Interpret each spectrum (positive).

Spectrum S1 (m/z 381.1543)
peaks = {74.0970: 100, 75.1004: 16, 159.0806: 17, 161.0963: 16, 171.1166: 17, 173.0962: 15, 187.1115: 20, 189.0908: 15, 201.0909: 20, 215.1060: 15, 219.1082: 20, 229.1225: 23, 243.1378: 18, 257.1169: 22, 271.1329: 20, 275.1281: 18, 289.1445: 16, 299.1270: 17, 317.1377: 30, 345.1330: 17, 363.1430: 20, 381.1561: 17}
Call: Fragments: 271.1329 C17H19O3+, 229.1225 C15H17O2+, 201.0909 C13H13O2+, 187.1115 C13H15O+. Likely formula C19H24O8 ([M+H]+, ion C19H25O8+). Confidence 0.96. Retention time: 273 s.

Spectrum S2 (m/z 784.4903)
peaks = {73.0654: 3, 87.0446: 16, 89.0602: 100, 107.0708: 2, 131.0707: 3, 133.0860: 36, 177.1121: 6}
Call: Assigned ions: 133.0860 C6H13O3+, 89.0602 C4H9O2+. Likely HO-PEG17-OH, OCCOCCOCCOCCOCCOCCOCCOCCOCCOCCOCCOCCOCCOCCOCCOCCOCCO (C34H70O18, [M+NH4]+). Likely class: Organooxygen compounds. Confidence 0.87. Retention time: 266 s.
Possible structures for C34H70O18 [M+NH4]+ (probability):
0.87 HO-PEG17-OH, OCCOCCOCCOCCOCCOCCOCCOCCOCCOCCOCCOCCOCCOCCOCCOCCOCCO
0.13 something else

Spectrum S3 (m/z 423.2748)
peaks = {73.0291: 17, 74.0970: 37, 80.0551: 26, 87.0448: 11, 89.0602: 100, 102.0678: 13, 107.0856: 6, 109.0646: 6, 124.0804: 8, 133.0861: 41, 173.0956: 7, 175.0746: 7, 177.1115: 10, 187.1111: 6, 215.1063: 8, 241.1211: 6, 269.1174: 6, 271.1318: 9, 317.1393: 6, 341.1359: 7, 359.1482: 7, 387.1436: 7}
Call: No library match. Formula: undetermined. By mass alone: 133.0861 C6H13O3+, 89.0602 C4H9O2+, 87.0448 C4H7O2+, 74.0970 C4H12N+, 73.0291 C3H5O2+. Retention time: 273 s.

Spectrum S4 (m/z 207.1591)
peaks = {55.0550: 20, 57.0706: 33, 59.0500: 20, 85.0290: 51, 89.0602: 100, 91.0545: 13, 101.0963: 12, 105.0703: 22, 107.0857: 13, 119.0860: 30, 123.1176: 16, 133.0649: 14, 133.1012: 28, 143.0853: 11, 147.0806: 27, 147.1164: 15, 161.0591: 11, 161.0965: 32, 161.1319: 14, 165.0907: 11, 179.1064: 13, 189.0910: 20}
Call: Fragment formulas: 89.0602 C4H9O2+, 85.0290 C4H5O2+. [M+H]+ of C10H22O4; probably Triethylene glycol monobutyl ether, CCCCOCCOCCOCCO or a near isomer. Confidence 0.74. Retention time: 266 s.
Possible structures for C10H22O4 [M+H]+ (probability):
0.50 Triethylene glycol monobutyl ether, CCCCOCCOCCOCCO
0.50 something else

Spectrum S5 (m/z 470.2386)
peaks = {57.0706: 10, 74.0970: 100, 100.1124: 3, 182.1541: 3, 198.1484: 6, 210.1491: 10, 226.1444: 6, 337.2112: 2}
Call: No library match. Formula: undetermined. By mass alone: 74.0970 C4H12N+, 57.0706 C4H9+. Retention time: 270 s.

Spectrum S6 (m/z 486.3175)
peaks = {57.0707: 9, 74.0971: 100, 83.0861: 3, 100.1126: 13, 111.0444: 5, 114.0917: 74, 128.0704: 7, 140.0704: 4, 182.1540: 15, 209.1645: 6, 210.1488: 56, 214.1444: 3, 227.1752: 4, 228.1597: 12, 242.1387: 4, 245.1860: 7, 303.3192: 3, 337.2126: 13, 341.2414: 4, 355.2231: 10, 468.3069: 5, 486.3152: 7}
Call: Main product ions: 210.1488 C12H20NO2+, 114.0917 C6H12NO+, 74.0971 C4H12N+. Tentatively O=C(O)CCCCCNC(=O)CCCCCNC(=O)CCCCCNC(=O)CCCCC(=O)O (C24H43N3O7, [M+H]+). Likely class: Carboxylic acids and derivatives. Confidence 0.52. Retention time: 265 s.
Possible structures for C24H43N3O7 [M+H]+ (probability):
0.52 O=C(O)CCCCCNC(=O)CCCCCNC(=O)CCCCCNC(=O)CCCCC(=O)O
0.03 O=C(O)CCCCCNC(=O)CCCCC(=O)NCCCCCCNC(=O)CCCCC(=O)O (in silico)
0.45 something else

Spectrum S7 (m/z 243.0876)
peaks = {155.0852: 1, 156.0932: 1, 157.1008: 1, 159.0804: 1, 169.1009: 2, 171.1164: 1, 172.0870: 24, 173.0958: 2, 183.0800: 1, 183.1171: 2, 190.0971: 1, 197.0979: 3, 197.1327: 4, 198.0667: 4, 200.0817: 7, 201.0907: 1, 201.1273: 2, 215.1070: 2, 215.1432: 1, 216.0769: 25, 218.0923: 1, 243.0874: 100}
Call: Main product ions: 216.0769 C11H10N3O2+, 172.0870 C10H10N3+. Tentatively lumichrome, Cc1cc2nc3[nH]c(=O)[nH]c(=O)c3nc2cc1C (C12H10N4O2, [M+H]+). Likely class: Pteridines and derivatives. Confidence 0.66. Retention time: 277 s.
Possible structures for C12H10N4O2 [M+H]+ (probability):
0.66 lumichrome, Cc1cc2nc3[nH]c(=O)[nH]c(=O)c3nc2cc1C
0.07 8,9-dimethyl-1H-pyrimido[5,4-c]cinnoline-2,4-dione, Cc1cc2nnc3c(=O)[nH]c(=O)[nH]c3c2cc1C
0.27 something else

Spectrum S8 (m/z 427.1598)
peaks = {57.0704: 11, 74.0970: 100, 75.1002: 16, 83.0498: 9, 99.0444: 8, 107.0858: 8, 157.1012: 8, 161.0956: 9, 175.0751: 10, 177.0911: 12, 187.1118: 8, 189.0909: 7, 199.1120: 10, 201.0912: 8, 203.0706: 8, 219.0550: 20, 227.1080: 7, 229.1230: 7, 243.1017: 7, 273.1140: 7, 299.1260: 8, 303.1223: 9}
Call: The ion is C20H27O10+. A better scan would help confirm this. Much of the strong signal is not assigned to this ion. Retention time: 268 s.

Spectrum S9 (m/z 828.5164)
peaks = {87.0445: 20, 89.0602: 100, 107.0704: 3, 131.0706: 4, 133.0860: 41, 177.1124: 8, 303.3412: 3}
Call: Main product ions: 177.1124 C8H17O4+, 133.0860 C6H13O3+, 131.0706 C6H11O3+, 89.0602 C4H9O2+, 87.0445 C4H7O2+. Tentatively OCCOCCOCCOCCOCCOCCOCCOCCOCCOCCOCCOCCOCCOCCOCCOCCOCCOCCO (C36H74O19, [M+NH4]+). Likely class: Organooxygen compounds. Confidence 0.70. Retention time: 273 s.
Possible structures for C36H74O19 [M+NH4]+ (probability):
0.70 OCCOCCOCCOCCOCCOCCOCCOCCOCCOCCOCCOCCOCCOCCOCCOCCOCCOCCO
0.30 something else

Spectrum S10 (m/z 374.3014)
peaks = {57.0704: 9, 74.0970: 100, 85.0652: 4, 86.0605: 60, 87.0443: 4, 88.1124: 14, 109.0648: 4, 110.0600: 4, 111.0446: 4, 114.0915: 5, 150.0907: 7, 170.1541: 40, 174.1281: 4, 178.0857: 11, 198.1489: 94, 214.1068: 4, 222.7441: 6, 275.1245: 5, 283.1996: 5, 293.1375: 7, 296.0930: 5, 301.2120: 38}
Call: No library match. Tentative formulas, best first: C19H40N3O4+, score 0.15. By mass alone: 170.1541 C10H20NO+, 88.1124 C5H14N+, 86.0605 C4H8NO+, 74.0970 C4H12N+, 57.0704 C4H9+. Retention time: 278 s.

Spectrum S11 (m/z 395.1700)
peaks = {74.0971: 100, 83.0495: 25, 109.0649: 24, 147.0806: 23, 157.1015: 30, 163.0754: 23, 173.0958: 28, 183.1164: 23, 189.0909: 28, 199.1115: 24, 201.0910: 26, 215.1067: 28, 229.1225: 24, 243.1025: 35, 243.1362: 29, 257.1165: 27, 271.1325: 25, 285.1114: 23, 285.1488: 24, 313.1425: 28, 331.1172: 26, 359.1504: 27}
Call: Fragment formulas: 243.1025 C15H15O3+, 173.0958 C12H13O+, 157.1015 C12H13+. Likely formula C20H26O8 ([M+H]+, ion C20H27O8+). Confidence 0.94. Retention time: 270 s.

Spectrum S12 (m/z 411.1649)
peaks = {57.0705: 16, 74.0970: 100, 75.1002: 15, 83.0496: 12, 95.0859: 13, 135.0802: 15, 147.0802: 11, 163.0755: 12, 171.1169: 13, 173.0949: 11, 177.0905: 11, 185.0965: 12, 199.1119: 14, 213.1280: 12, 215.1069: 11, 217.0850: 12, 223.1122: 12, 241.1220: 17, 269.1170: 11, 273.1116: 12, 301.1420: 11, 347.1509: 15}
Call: Fragment formulas: 347.1509 C19H23O6+, 199.1119 C14H15O+, 171.1169 C13H15+, 135.0802 C9H11O+, 95.0859 C7H11+, 57.0705 C4H9+. Likely formula C20H26O9 ([M+H]+, ion C20H27O9+). Confidence 0.93. Retention time: 280 s.

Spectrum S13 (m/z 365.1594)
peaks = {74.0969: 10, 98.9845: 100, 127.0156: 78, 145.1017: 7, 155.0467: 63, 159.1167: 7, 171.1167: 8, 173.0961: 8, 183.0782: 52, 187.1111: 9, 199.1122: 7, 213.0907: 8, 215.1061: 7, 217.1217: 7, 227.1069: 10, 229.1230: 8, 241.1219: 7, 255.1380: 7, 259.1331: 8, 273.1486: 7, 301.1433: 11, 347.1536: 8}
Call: The ion is C19H25O7+. A better scan would help confirm this. Much of the strong signal is not assigned to this ion. Retention time: 268 s.

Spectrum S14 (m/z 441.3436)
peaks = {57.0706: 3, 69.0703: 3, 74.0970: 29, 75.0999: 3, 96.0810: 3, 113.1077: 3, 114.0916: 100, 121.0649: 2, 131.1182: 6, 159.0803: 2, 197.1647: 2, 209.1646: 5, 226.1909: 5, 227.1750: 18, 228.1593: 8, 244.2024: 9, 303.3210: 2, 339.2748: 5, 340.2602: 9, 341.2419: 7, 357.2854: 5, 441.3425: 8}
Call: Peaks explained: 114.0916 C6H12NO+, 74.0970 C4H12N+. Best ion formula, uncertain: C23H45N4O4+. Confidence 0.68. Retention time: 279 s.

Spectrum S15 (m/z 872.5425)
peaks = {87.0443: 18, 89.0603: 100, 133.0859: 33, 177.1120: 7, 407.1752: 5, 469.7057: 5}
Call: Assigned ions: 133.0859 C6H13O3+, 89.0603 C4H9O2+. Likely OCCOCCOCCOCCOCCOCCOCCOCCOCCOCCOCCOCCOCCOCCOCCOCCOCCOCCOCCO (C38H78O20, [M+NH4]+). Likely class: Organooxygen compounds. Confidence 0.73. Retention time: 280 s.
Possible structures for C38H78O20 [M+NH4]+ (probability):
0.73 OCCOCCOCCOCCOCCOCCOCCOCCOCCOCCOCCOCCOCCOCCOCCOCCOCCOCCOCCO
0.27 something else

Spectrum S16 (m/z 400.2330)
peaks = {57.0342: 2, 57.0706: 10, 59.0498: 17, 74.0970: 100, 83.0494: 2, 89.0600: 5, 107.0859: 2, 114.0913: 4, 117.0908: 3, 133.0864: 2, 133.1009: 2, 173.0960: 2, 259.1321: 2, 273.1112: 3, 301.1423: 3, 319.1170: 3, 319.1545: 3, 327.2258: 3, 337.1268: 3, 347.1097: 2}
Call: Best ion formula, uncertain: C20H34NO7+. A better scan would help confirm this. Confidence 0.78. Retention time: 270 s.

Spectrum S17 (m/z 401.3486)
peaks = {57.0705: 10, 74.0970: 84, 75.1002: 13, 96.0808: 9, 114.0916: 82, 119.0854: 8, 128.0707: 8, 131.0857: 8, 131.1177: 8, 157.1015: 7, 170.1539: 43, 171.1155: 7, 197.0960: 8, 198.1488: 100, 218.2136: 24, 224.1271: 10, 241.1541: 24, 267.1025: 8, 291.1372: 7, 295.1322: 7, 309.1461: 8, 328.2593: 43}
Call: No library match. Tentative formulas, best first: C21H45N4O3+, score 0.15. By mass alone: 119.0854 C9H11+, 114.0916 C6H12NO+, 96.0808 C6H10N+, 74.0970 C4H12N+, 57.0705 C4H9+. Retention time: 280 s.

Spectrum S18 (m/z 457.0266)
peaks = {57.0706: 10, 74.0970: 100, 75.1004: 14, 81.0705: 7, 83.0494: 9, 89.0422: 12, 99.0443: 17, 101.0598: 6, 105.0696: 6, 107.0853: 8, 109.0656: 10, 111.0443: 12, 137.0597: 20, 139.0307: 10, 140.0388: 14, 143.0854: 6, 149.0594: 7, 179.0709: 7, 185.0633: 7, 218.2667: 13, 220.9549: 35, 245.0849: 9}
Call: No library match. Formula: undetermined. By mass alone: 111.0443 C6H7O2+, 109.0656 C7H9O+, 99.0443 C5H7O2+, 74.0970 C4H12N+, 57.0706 C4H9+. Retention time: 274 s.

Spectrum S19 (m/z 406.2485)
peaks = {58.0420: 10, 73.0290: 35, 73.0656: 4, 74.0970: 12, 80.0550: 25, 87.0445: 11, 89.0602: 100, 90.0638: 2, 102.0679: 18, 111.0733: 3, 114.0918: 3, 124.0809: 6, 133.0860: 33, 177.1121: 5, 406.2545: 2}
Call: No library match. Formula: undetermined. By mass alone: 133.0860 C6H13O3+, 89.0602 C4H9O2+, 87.0445 C4H7O2+, 74.0970 C4H12N+, 73.0290 C3H5O2+. Retention time: 272 s.

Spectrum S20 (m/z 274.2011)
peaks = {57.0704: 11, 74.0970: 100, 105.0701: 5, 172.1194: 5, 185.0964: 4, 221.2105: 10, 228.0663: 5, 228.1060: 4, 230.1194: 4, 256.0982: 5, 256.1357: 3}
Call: Best ion formula, uncertain: C14H28NO4+. This ion alone may not settle the call. Confidence 0.79. Retention time: 276 s.

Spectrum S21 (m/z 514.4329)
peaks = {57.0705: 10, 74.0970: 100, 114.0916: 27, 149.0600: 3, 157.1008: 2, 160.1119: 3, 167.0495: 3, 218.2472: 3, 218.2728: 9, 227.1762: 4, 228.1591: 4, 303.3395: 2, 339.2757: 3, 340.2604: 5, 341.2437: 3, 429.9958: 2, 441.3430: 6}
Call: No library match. Formula: undetermined. By mass alone: 114.0916 C6H12NO+, 74.0970 C4H12N+, 57.0705 C4H9+. Retention time: 279 s.

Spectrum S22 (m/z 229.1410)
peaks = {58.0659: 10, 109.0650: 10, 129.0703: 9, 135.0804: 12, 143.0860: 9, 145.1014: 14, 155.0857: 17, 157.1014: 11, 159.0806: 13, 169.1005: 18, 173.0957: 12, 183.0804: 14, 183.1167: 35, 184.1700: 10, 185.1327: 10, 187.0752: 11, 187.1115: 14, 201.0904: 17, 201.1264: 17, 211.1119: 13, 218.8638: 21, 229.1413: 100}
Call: The ion is C10H22NaO4+. This ion alone may not settle the call. Much of the strong signal is not assigned to this ion. Retention time: 266 s.

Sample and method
Source given for the study: environmental samples
Mass spectrometer: Q Exactive
Study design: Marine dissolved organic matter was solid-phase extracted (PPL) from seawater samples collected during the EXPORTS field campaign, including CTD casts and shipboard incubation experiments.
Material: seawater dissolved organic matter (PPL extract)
Method: LC-MS/MS positive mode, Q Exactive
Setting: shipboard incubation experiment
Study: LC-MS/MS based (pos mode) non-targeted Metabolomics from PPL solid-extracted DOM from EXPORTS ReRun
